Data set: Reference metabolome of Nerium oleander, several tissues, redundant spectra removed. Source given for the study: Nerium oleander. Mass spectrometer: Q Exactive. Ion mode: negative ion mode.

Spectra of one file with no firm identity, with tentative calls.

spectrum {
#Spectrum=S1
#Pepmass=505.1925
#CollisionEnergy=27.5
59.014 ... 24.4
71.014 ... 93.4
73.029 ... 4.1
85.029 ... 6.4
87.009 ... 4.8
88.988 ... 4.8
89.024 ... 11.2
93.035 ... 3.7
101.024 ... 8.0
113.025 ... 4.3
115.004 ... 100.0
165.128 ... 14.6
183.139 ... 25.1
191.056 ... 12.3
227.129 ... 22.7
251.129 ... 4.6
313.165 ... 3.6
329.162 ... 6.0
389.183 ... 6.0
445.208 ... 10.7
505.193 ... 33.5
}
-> Tentative formulas, best first: C22H33O13-, score 0.74; C23H37O8S2-, score 0.12; C23H29N4O9-, score 0.12. If C22H33O13-: main product ions: 251.129 C14H19O4-, 227.129 C12H19O4-, 191.056 C7H11O6-, 183.139 C11H19O2-, 165.128 C11H17O-, 115.004 C4H3O4-, 113.025 C5H5O3-, 101.024 C4H5O3-, 89.024 C3H5O3-, 88.988 C2HO4-, 87.009 C3H3O3-, 85.029 C4H5O2-, 73.029 C3H5O2-, 71.014 C3H3O2-, 59.014 C2H3O2-. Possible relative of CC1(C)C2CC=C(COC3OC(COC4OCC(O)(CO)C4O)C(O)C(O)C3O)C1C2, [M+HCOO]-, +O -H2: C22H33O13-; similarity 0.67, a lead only.

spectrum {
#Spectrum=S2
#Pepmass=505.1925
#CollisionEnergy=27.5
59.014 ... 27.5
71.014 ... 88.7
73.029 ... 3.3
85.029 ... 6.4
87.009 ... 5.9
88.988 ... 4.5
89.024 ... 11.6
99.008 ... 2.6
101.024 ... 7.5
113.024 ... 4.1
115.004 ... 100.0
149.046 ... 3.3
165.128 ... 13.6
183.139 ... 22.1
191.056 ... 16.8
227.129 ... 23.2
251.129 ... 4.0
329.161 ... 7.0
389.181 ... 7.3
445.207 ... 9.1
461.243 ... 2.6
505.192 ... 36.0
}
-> Tentative formulas, best first: C22H33O13-, score 0.81. If C22H33O13-: main product ions: 389.181 C18H29O9-, 329.161 C16H25O7-, 251.129 C14H19O4-, 227.129 C12H19O4-, 191.056 C7H11O6-, 183.139 C11H19O2-, 165.128 C11H17O-, 115.004 C4H3O4-, 113.024 C5H5O3-, 101.024 C4H5O3-, 89.024 C3H5O3-, 88.988 C2HO4-, 87.009 C3H3O3-, 85.029 C4H5O2-, 71.014 C3H3O2-, 59.014 C2H3O2-. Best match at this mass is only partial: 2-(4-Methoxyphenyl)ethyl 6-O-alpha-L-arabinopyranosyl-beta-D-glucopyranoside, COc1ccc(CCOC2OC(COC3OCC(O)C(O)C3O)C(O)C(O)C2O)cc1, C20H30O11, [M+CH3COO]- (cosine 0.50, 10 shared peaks). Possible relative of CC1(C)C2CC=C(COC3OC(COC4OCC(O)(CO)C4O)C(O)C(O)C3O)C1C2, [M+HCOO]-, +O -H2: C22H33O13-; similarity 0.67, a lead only.

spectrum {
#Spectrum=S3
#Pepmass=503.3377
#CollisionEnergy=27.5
59.014 ... 17.0 "C2H3O2-"
61.988 ... 25.0
63.993 ... 5.5
71.014 ... 5.2 "C3H3O2-"
71.050 ... 5.7 "C4H7O-"
73.029 ... 1.6
83.050 ... 1.2
85.029 ... 10.3 "C4H5O2-"
87.009 ... 2.5 "C3H3O3-"
89.025 ... 1.1
93.034 ... 5.6 "C6H5O-"
101.024 ... 2.6 "C4H5O3-"
109.066 ... 1.5
111.045 ... 1.6
113.025 ... 1.5
121.030 ... 1.1
135.046 ... 1.5
173.046 ... 1.1
191.056 ... 53.6 "C7H11O6-"
192.059 ... 1.3
199.041 ... 1.4
207.104 ... 3.0
209.120 ... 1.1
227.034 ... 1.4
243.066 ... 1.5
309.150 ... 4.8
353.141 ... 1.4
369.279 ... 4.7 "C25H37O2-"
399.150 ... 1.4
413.308 ... 3.1
429.337 ... 1.2
439.324 ... 13.7
455.316 ... 15.0 "C29H43O4-"
465.217 ... 2.6
485.329 ... 4.2
503.340 ... 100.0 "C30H47O6- precursor"
}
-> Tentative composition C30H47O6-. (p = 0.59)

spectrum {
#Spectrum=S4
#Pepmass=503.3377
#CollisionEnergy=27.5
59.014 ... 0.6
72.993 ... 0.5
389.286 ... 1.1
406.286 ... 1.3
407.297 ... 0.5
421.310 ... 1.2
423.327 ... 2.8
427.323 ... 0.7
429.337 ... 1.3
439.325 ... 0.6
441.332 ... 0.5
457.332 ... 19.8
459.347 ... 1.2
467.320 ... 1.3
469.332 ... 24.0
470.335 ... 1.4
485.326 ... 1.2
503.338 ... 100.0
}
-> The ion is C30H47O6-.

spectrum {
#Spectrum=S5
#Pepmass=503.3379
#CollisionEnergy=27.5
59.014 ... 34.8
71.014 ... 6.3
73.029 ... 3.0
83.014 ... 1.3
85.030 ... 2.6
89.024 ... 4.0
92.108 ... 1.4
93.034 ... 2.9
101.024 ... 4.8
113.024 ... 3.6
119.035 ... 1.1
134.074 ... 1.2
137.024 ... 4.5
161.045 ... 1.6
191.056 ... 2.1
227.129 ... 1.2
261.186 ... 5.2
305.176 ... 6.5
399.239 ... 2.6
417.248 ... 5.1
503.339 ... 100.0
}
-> Tentative formulas, best first: C30H47O6-, score 0.54. If C30H47O6-: fragment formulas: 305.176 C18H25O4-, 261.186 C17H25O2-, 191.056 C7H11O6-, 161.045 C6H9O5-, 137.024 C7H5O3-, 113.024 C5H5O3-, 101.024 C4H5O3-, 93.034 C6H5O-, 89.024 C3H5O3-, 85.030 C4H5O2-, 73.029 C3H5O2-, 71.014 C3H3O2-, 59.014 C2H3O2-.

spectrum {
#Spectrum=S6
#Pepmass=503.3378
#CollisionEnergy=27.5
59.014 ... 3.0
421.311 ... 2.6
429.337 ... 2.5
441.339 ... 6.2 "C29H45O3-"
473.327 ... 85.1 "C29H45O5-"
474.329 ... 2.5
485.329 ... 3.3
503.338 ... 100.0 "C30H47O6- precursor"
}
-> Tentative composition C30H47O6-. (p = 0.86)

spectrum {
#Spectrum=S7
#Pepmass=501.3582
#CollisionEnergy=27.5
455.353 ... 100.0 "C30H47O3-"
456.356 ... 2.2
}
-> The ion is C31H49O5-. (p = 1.00)

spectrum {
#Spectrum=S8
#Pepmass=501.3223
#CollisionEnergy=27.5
59.014 ... 0.8
71.050 ... 1.4 "C4H7O-"
73.029 ... 0.9
83.050 ... 3.4 "C5H7O-"
92.108 ... 1.4
113.060 ... 0.7
135.082 ... 0.6
153.093 ... 0.7
332.193 ... 0.6
336.186 ... 0.6
373.272 ... 0.8
389.285 ... 0.9
391.299 ... 0.8
405.281 ... 0.9
406.289 ... 5.3 "C28H38O2-•"
409.311 ... 0.7
419.296 ... 3.8 "C29H39O2-"
421.312 ... 4.8
423.292 ... 0.8
439.322 ... 4.8 "C29H43O3-"
453.302 ... 1.2 "C29H41O4-"
465.303 ... 3.5
471.313 ... 1.3
483.312 ... 25.7 "C30H43O5-"
501.323 ... 100.0 "C30H45O6- precursor"
}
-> Tentative composition C30H45O6-. (p = 0.89)

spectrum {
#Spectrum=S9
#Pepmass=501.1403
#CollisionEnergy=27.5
59.014 ... 2.9
67.019 ... 5.3 "C4H3O-"
71.014 ... 4.3 "C3H3O2-"
85.029 ... 11.8 "C4H5O2-"
87.009 ... 7.4 "C3H3O3-"
93.034 ... 34.8 "C6H5O-"
96.960 ... 8.2
98.956 ... 2.7
111.045 ... 5.6 "C6H7O2-"
119.050 ... 36.6 "C8H7O-"
127.040 ... 2.4
163.040 ... 12.0 "C9H7O3-"
167.035 ... 2.3
173.045 ... 12.0 "C7H9O5-"
191.056 ... 100.0 "C7H11O6-"
337.092 ... 5.3 "C16H17O8-"
441.194 ... 3.5
457.151 ... 3.8
501.140 ... 17.8 "C25H25O11- precursor"
}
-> C25H25O11-; most likely C25H26O11 as [M-H]-. No structure assigned. (p = 0.87).
Structure candidates for C25H26O11 [M-H]-, most likely first: O=C(O)C1C(c2ccc(O)cc2)C(C(=O)OC2CC(O)(C(=O)O)CC(O)C2O)C1c1ccc(O)cc1 (in silico): 15%; other: 85%

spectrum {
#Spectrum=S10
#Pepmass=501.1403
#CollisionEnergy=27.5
59.014 ... 6.1 "C2H3O2-"
67.019 ... 3.3
71.014 ... 3.7
82.954 ... 5.8
85.029 ... 12.0 "C4H5O2-"
87.009 ... 6.7 "C3H3O3-"
93.034 ... 26.8 "C6H5O-"
109.029 ... 3.0
111.045 ... 3.6
125.024 ... 2.2
127.040 ... 4.2 "C6H7O3-"
131.050 ... 4.0 "C9H7O-"
133.030 ... 2.9
135.045 ... 2.1
137.024 ... 2.2
151.004 ... 3.3
173.045 ... 9.2 "C7H9O5-"
177.056 ... 8.1 "C10H9O3-"
191.056 ... 100.0 "C7H11O6-"
192.059 ... 2.0
203.035 ... 16.1 "C11H7O4-"
237.092 ... 3.2
239.108 ... 3.9
255.029 ... 2.7
271.025 ... 5.2
283.098 ... 2.2
300.027 ... 7.3
301.035 ... 11.2 "C15H9O7-"
309.077 ... 3.0
327.088 ... 2.2
445.078 ... 8.1 "C21H17O11-"
501.141 ... 11.3 "C25H25O11- precursor"
}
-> C25H25O11-; most likely C25H26O11 as [M-H]-. No structure assigned. (p = 0.83).
Structure candidates for C25H26O11 [M-H]-, most likely first: O=C(O)C1C(c2ccc(O)cc2)C(C(=O)OC2CC(O)(C(=O)O)CC(O)C2O)C1c1ccc(O)cc1 (in silico): 15%; other: 85%

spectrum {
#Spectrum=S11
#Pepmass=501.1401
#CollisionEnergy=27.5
59.014 ... 2.1
67.019 ... 3.3
81.034 ... 2.0
85.029 ... 13.8 "C4H5O2-"
87.009 ... 8.0 "C3H3O3-"
93.034 ... 33.9 "C6H5O-"
96.993 ... 2.5
111.045 ... 3.7
119.050 ... 17.1 "C8H7O-"
127.040 ... 3.9
131.050 ... 3.0
143.050 ... 10.6 "C10H7O-"
147.045 ... 2.6
163.040 ... 7.8 "C9H7O3-"
164.071 ... 5.5
173.045 ... 9.5 "C7H9O5-"
191.056 ... 100.0 "C7H11O6-"
206.082 ... 6.2
211.076 ... 4.2 "C14H11O2-"
237.092 ... 6.6 "C16H13O2-"
265.086 ... 14.8 "C17H13O3-"
283.099 ... 2.5
309.077 ... 3.0
327.087 ... 55.9 "C18H15O6-"
501.140 ... 17.7 "C25H25O11- precursor"
}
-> C25H25O11-; most likely C25H26O11 as [M-H]-. No structure assigned. (p = 0.89).
Structure candidates for C25H26O11 [M-H]-, most likely first: O=C(O)C1C(c2ccc(O)cc2)C(C(=O)OC2CC(O)(C(=O)O)CC(O)C2O)C1c1ccc(O)cc1 (in silico): 15%; other: 85%

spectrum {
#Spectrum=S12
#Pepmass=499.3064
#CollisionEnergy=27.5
55.019 ... 0.8 "C3H3O-"
71.050 ... 0.8 "C4H7O-"
74.006 ... 0.6
75.931 ... 0.5
83.050 ... 9.2 "C5H7O-"
92.101 ... 1.0
101.061 ... 0.9 "C5H9O2-"
237.270 ... 0.7
251.254 ... 0.5
311.238 ... 0.7
323.239 ... 3.1 "C23H31O-"
341.249 ... 3.8 "C23H33O2-"
377.284 ... 1.3 "C27H37O-"
387.270 ... 0.8 "C28H35O-"
389.285 ... 4.4 "C28H37O-"
407.296 ... 4.0 "C28H39O2-"
427.282 ... 0.7
455.317 ... 2.6 "C29H43O4-"
469.296 ... 3.7 "C29H41O5-"
481.296 ... 19.4 "C30H41O5-"
499.307 ... 100.0 "C30H43O6- precursor"
}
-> Tentative composition C30H43O6-. (p = 0.79)

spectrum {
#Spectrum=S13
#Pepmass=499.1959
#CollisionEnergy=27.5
59.014 ... 15.4 "C2H3O2-"
71.014 ... 3.8
82.954 ... 9.3 "ClO3-"
83.014 ... 2.6
85.030 ... 2.4
89.025 ... 4.1 "C3H5O3-"
108.022 ... 5.7
109.029 ... 3.7
111.009 ... 5.1 "C5H3O3-"
124.016 ... 2.2
134.037 ... 2.6
165.128 ... 2.8
183.139 ... 100.0 "C11H19O2-"
185.118 ... 7.5 "C10H17O3-"
191.057 ... 8.5 "C7H11O6-"
209.119 ... 2.5
227.129 ... 3.2
235.061 ... 3.4
301.166 ... 63.2 "C15H25O6-"
}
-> C21H36ClO11-; most likely C21H36O11 as [M+Cl]-. No structure assigned. (p = 0.78)

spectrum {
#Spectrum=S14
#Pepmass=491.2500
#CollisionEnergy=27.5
57.034 ... 3.3
58.006 ... 6.4
59.014 ... 47.4 "C2H3O2-"
61.988 ... 3.0
69.034 ... 3.8 "C4H5O-"
71.014 ... 27.6 "C3H3O2-"
72.993 ... 4.9 "C2HO3-"
73.029 ... 6.8 "C3H5O2-"
85.029 ... 4.2 "C4H5O2-"
87.045 ... 19.0 "C4H7O2-"
89.024 ... 9.2 "C3H5O3-"
99.081 ... 1.9
101.024 ... 10.4 "C4H5O3-"
113.024 ... 3.4
113.097 ... 3.9 "C7H13O-"
119.035 ... 3.5
129.092 ... 1.8
135.044 ... 2.6
151.112 ... 3.9 "C10H15O-"
153.092 ... 1.9
167.107 ... 7.2 "C10H15O2-"
169.123 ... 3.0
181.123 ... 4.7 "C11H17O2-"
185.118 ... 88.5 "C10H17O3-"
191.056 ... 9.9 "C7H11O6-"
199.134 ... 82.7 "C11H19O3-"
227.129 ... 41.4 "C12H19O4-"
491.249 ... 100.0 "C23H39O11- precursor"
}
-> C23H39O11-; most likely C23H40O11 as [M-H]-. No structure assigned. (p = 0.81)

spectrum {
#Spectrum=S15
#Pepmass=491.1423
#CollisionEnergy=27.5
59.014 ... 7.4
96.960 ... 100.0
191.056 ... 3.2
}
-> Low-mass fragments fit 59.014 C2H3O2-. Tentative formulas, best first: C17H31O14S-, score 0.22; C22H27N4O5S2-, score 0.13.

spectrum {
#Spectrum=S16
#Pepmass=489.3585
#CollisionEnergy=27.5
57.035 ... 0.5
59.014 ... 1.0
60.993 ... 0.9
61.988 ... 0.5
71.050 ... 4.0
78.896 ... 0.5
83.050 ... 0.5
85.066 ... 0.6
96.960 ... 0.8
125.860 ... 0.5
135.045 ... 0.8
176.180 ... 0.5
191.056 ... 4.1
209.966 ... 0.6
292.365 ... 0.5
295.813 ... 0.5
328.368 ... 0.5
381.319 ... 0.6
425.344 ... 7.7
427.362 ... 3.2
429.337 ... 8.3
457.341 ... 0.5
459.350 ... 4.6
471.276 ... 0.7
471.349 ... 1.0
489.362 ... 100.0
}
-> Losses from the precursor: H2O to 471.349, C2H4O2 to 429.337, CH2O2 + H2O to 425.344. Low-mass fragments fit 85.066 C5H9O-, 83.050 C5H7O-, 71.050 C4H7O-, 59.014 C2H3O2-, 57.035 C3H5O-.
